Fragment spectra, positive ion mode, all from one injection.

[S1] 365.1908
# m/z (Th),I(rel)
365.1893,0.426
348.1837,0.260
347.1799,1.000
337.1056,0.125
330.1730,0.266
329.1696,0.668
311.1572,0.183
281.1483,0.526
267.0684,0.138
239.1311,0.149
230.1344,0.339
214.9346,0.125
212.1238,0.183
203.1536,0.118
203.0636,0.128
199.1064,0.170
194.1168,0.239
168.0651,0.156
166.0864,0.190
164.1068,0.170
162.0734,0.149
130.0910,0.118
Ion formula probably C15H29N2O8+. Confidence 0.80. Eluted at 59 s.
Peaks: 164.1068 C10H14NO+; 166.0864 C9H12NO2+; 168.0651 C8H10NO3+; 194.1168 C11H16NO2+; 199.1064 C9H15N2O3+; 203.0636 C7H11N2O5+; 203.1536 C13H19N2+; 281.1483 C14H21N2O4+; 311.1572 C15H23N2O5+; 329.1696 C15H25N2O6+; 347.1799 C15H27N2O7+; 365.1893 C15H29N2O8+ (precursor)

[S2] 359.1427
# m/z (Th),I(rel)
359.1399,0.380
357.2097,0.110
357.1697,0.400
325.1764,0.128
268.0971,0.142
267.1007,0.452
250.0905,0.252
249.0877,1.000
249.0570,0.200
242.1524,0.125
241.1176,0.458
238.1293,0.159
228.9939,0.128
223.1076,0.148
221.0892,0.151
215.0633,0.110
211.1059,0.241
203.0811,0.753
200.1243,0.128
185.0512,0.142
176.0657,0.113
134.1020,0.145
No confident formula. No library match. Eluted at 134 s.

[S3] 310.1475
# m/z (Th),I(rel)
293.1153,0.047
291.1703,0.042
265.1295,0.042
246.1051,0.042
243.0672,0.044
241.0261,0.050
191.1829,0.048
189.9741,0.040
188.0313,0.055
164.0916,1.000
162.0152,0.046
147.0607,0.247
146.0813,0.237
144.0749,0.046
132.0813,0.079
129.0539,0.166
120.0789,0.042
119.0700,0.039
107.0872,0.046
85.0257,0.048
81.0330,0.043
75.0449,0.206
By mass alone: 132.0813 C9H10N+, 75.0449 C3H7O2+. No confident formula. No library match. Eluted at 63 s.

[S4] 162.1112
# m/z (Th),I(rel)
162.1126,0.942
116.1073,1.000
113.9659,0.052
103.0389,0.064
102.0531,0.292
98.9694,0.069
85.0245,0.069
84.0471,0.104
Ion formula probably C7H16NO3+. A better scan would help confirm this. Confidence 0.85. Eluted at 52 s.
Peaks: 102.0531 C4H8NO2+; 103.0389 C4H7O3+; 116.1073 C6H14NO+; 162.1126 C7H16NO3+ (precursor)

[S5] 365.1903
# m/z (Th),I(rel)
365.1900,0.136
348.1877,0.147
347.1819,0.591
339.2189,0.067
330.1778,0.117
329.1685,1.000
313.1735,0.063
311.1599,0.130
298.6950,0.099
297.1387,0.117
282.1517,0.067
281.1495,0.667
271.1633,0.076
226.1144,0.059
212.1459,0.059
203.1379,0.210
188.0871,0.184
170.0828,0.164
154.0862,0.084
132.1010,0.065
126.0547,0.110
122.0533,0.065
Ion formula probably C15H29N2O8+. A better scan would help confirm this. Confidence 0.73. Eluted at 93 s.
Peaks: 126.0547 C6H8NO2+; 132.1010 C6H14NO2+; 154.0862 C8H12NO2+; 203.1379 C9H19N2O3+; 271.1633 C13H23N2O4+; 281.1495 C14H21N2O4+; 311.1599 C15H23N2O5+; 329.1685 C15H25N2O6+; 347.1819 C15H27N2O7+; 365.1900 C15H29N2O8+ (precursor)

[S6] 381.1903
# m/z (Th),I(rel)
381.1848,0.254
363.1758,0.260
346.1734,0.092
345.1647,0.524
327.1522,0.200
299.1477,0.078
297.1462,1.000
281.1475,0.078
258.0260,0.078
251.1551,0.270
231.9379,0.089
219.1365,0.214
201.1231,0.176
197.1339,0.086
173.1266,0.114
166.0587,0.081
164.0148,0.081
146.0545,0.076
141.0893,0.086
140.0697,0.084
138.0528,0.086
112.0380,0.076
Ion C20H29O7+, likely [M+H]+ of C20H28O7; structure open. Confidence 0.73. Eluted at 115 s.
Possible structures for C20H28O7 [M+H]+ (probability): CC1(C)CCC(O)C23COC(O)(C(O)C12)C12C(=O)C4(CO4)C(CCC31)C2O 0.07; Cinncassiol C1, CC(CO)C1=CC(=O)C2(C)CC3(O)OC4(C(=O)C13C)C(O)C(C)CCC24O 0.03; something else 0.90
Peaks: 141.0893 C8H13O2+; 219.1365 C14H19O2+; 297.1462 C19H21O3+; 299.1477 C15H23O6+; 363.1758 C20H27O6+; 381.1848 C20H29O7+ (precursor)

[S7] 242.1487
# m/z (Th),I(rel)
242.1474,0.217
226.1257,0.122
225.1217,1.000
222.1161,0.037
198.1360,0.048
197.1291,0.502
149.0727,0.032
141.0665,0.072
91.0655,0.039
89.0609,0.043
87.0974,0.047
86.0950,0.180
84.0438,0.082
Tentatively CC(C)CC1NC(=O)C(CCC(N)=O)NC1=O or a related isomer (C11H19N3O3, [M+H]+). Confidence 0.59. Eluted at 133 s.
Possible structures for C11H19N3O3 [M+H]+ (probability): CC(C)CC1NC(=O)C(CCC(N)=O)NC1=O 0.59; 3-(5-butan-2-yl-3,6-dioxopiperazin-2-yl)propanamide, CCC(C)C1NC(=O)C(CCC(N)=O)NC1=O (in silico) 0.03; something else 0.38
Peaks: 84.0438 C4H6NO+; 86.0950 C5H12N+; 141.0665 C6H9N2O2+; 197.1291 C10H17N2O2+; 225.1217 C11H17N2O3+; 242.1474 C11H20N3O3+ (precursor)

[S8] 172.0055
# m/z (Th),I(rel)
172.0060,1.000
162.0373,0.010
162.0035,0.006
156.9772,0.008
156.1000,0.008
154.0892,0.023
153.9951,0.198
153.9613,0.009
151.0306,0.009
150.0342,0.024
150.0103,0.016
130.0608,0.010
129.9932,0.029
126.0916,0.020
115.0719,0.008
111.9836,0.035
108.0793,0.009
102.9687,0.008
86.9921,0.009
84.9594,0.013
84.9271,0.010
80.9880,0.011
Mass differences fit H2O to 153.9951, C2H4O2 to 111.9836. Ranked ion formulas (unconfirmed): C6H6NO3S+ (28% of fragment height). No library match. Eluted at 136 s.

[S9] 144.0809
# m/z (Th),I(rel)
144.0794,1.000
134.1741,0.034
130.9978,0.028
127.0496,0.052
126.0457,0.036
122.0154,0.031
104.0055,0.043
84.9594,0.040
Ion formula probably C10H10N+. Eluted at 142 s.

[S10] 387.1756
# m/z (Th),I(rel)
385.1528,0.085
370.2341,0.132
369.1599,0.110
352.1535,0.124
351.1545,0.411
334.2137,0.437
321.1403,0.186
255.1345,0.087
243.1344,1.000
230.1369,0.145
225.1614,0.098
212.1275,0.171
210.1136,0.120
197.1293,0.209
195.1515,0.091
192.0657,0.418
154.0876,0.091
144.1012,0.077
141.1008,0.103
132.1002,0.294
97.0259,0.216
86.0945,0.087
Mass differences fit 2 H2O to 351.1545. No confident formula. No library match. Eluted at 141 s.

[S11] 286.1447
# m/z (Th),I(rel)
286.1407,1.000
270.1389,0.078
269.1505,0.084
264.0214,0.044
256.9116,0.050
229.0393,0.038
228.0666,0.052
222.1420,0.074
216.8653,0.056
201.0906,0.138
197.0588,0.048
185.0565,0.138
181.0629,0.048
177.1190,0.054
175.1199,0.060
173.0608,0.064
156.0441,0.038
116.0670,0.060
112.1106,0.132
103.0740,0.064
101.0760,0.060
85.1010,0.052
By mass alone: 112.1106 C7H14N+, 85.1010 C6H13+. No confident formula. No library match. Eluted at 67 s.

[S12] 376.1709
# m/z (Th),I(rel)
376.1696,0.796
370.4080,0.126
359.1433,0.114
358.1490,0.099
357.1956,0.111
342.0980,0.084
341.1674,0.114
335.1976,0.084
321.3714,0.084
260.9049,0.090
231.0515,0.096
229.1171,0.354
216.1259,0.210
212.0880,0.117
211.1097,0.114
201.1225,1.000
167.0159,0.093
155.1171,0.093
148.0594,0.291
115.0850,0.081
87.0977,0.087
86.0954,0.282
Ion formula probably C15H26N3O8+. Confidence 0.53. Eluted at 108 s.
Possible structures for C15H25N3O8 [M+H]+ (probability): Asp-Ile-Glu, CCC(C)C(NC(=O)C(N)CC(=O)O)C(=O)NC(CCC(=O)O)C(=O)O 0.15; Val-Glu-Glu, CC(C)C(N)C(=O)NC(CCC(=O)O)C(=O)NC(CCC(=O)O)C(=O)O 0.05; Asp-Leu-Glu, CC(C)CC(NC(=O)C(N)CC(=O)O)C(=O)NC(CCC(=O)O)C(=O)O 0.03; CCC(C)C(NC(=O)C(N)CC(=O)O)C(=O)NC(CC(=O)O)C(=O)OC (in silico) 0.03; something else 0.74
Peaks: 86.0954 C5H12N+; 115.0850 C5H11N2O+; 148.0594 C5H10NO4+; 155.1171 C8H15N2O+; 201.1225 C9H17N2O3+; 229.1171 C10H17N2O4+; 359.1433 C15H23N2O8+; 376.1696 C15H26N3O8+ (precursor)

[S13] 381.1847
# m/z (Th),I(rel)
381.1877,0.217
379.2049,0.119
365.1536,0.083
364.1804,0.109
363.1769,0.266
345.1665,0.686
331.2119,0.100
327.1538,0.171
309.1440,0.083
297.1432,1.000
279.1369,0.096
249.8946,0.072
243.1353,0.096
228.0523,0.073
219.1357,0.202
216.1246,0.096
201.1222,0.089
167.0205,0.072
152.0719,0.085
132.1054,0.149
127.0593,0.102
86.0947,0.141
Mass differences fit 3 H2O to 327.1538. By mass alone: 86.0947 C5H12N+. No confident formula. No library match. Eluted at 83 s.

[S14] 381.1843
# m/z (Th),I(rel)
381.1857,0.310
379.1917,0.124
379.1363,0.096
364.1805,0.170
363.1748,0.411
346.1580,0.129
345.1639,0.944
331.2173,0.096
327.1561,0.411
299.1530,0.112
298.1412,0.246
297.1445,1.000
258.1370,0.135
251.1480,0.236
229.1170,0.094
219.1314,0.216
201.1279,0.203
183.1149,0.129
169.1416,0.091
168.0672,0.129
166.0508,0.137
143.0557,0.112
Ion C15H29N2O9+, likely [M+H]+ of C15H28N2O9; structure open. A better scan would help confirm this. Confidence 0.88. Eluted at 114 s.
Peaks: 183.1149 C14H15+; 201.1279 C14H17O+; 219.1314 C9H19N2O4+; 229.1170 C10H17N2O4+; 251.1480 C11H23O6+; 297.1445 C14H21N2O5+; 327.1561 C15H23N2O6+; 345.1639 C15H25N2O7+; 363.1748 C15H27N2O8+; 381.1857 C15H29N2O9+ (precursor)

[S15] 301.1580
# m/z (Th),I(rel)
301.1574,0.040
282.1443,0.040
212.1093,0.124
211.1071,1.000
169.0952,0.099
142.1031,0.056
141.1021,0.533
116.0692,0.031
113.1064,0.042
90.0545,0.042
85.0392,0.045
Ranked ion formulas (unconfirmed): C14H25N2O3S+ (79% of fragment height). If right, neutral C14H24N2O3S, [M+H]+. Under C14H25N2O3S+: fragments: 211.1071 C10H15N2O3+, 169.0952 C8H13N2O2+, 141.1021 C7H13N2O+, 113.1064 C6H13N2+, 90.0545 C3H8NO2+, 85.0392 C3H5N2O+. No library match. Eluted at 149 s.

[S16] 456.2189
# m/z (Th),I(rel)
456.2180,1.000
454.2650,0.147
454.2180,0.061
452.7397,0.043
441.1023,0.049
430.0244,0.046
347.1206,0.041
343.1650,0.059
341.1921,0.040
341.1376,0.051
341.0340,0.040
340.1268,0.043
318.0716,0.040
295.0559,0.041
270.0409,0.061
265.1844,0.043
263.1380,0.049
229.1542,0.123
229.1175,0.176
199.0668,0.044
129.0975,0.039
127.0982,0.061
No confident formula. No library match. Eluted at 130 s.

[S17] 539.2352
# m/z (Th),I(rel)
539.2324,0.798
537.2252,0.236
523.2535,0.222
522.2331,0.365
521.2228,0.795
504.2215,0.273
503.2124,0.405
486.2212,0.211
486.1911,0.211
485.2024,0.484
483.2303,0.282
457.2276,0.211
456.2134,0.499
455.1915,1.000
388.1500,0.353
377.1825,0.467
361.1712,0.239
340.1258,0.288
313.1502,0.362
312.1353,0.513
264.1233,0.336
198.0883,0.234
Mass differences fit H2O to 521.2228, 2 H2O to 503.2124, 3 H2O to 485.2024, C6H10O5 to 377.1825. Ranked ion formulas (unconfirmed): C24H35N4O10+ (92% of fragment height). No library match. Eluted at 147 s.

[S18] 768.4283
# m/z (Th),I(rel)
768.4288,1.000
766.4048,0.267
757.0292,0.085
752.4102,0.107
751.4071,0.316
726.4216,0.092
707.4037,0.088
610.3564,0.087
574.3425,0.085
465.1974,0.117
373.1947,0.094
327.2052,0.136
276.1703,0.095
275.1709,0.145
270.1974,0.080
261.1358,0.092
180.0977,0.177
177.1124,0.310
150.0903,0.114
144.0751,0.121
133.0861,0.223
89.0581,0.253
By mass alone: 144.0751 C5H10N3O2+, 89.0581 C4H9O2+. No confident formula. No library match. Eluted at 235 s.

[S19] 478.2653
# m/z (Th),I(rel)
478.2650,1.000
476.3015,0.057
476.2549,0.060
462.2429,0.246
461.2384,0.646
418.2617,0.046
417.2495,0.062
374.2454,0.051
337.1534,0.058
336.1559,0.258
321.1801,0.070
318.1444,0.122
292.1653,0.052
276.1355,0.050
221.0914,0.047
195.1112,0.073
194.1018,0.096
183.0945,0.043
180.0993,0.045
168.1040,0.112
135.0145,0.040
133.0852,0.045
Mass differences fit NH3 to 461.2384. No confident formula. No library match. Eluted at 188 s.

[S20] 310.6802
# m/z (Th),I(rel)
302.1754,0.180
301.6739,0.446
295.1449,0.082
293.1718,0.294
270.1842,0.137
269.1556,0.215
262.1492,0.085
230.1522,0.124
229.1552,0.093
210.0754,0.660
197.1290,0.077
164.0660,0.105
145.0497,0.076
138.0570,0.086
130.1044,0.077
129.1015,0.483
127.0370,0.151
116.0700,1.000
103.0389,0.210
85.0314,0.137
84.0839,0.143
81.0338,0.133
By mass alone: 103.0389 C4H7O3+, 81.0338 C5H5O+. No confident formula. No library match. Eluted at 151 s.

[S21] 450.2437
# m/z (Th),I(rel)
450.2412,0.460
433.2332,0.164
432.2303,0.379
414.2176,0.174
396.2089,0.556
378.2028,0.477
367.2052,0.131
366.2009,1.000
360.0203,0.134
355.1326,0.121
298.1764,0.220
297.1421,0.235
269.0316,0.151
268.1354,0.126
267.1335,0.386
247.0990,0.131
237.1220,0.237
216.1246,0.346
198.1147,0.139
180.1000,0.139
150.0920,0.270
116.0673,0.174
Mass differences fit H2O to 432.2303, 3 H2O to 396.2089. No confident formula. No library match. Eluted at 154 s.

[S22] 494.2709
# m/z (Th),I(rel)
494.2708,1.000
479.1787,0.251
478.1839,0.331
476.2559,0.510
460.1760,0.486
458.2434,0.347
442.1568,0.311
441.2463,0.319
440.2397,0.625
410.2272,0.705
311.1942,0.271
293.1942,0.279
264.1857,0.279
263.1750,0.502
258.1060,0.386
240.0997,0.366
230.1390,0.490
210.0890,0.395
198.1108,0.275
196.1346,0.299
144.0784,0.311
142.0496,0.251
Mass differences fit 3 H2O to 440.2397. By mass alone: 142.0496 C6H8NO3+. No confident formula. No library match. Eluted at 133 s.

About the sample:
Source: Homo sapiens
Instrument: maXis
Study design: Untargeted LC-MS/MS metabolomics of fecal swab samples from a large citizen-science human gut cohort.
Material: feces
Clinical group: unhealthy (not otherwise specified)
Extract: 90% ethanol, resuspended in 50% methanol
Data set: AmericanGut3K dataset
